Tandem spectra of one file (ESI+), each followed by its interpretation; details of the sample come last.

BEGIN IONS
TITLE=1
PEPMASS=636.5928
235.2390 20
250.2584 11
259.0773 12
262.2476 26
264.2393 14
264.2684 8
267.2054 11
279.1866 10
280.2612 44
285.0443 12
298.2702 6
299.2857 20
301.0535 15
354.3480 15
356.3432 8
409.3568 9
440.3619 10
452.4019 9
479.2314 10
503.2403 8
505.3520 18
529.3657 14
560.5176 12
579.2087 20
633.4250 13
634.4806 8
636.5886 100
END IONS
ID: Tentative composition C40H78NO4+. Observed at 10.2 min.

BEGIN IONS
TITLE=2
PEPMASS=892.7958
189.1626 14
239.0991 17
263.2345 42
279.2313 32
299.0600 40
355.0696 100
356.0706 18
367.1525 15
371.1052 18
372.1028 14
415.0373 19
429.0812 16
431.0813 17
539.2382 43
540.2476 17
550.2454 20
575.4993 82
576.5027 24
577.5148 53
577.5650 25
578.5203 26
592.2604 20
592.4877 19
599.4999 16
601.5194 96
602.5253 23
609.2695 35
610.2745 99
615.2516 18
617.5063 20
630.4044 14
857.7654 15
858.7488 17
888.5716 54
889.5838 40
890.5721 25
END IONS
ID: Tentative composition C55H106NO7+. A better scan would help confirm this. Observed at 10.5 min.

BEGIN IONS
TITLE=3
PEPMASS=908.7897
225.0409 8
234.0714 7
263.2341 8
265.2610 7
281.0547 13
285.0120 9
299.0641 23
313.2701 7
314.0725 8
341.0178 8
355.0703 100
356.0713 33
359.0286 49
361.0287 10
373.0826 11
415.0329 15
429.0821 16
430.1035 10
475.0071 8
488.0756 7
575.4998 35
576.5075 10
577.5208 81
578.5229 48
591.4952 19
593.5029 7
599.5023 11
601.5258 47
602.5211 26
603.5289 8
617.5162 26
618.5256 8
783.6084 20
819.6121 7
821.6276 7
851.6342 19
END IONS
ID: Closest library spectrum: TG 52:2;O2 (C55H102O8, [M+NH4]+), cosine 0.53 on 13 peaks; too weak to name it. Observed at 10.8 min.

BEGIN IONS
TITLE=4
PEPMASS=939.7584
299.0646 19
355.0688 33
356.0743 20
403.2825 23
463.3698 24
547.3874 18
586.4264 18
601.5166 23
602.5232 72
603.5217 40 C35H71O7+
604.5282 28
605.5458 28 C37H74NaO4+
625.5190 18
657.2909 25
657.5020 19
683.5162 21
684.5285 26 C41H73NaO6+•
685.5350 21 C41H74NaO6+
711.5515 18 C43H76NaO6+
716.5260 21
767.6141 51 C47H84NaO6+
768.6208 27 C47H85NaO6+•
785.6158 16
785.6432 17
797.6139 19
798.6161 19
809.6240 25 C49H86NaO7+
810.6346 36 C49H87NaO7+•
881.7686 26
883.7766 17
921.7553 33 C57H102NaO7+ (loss of H2O)
922.7470 24
923.7610 20
935.7123 21
936.5942 16
939.7717 100 precursor
END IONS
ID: Tentative composition C57H104NaO8+. Observed at 10.9 min.

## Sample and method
Acquired on: maXis
Sample: method: C18 reversed phase, ESI, maXis Q-TOF; run type: blank
Title: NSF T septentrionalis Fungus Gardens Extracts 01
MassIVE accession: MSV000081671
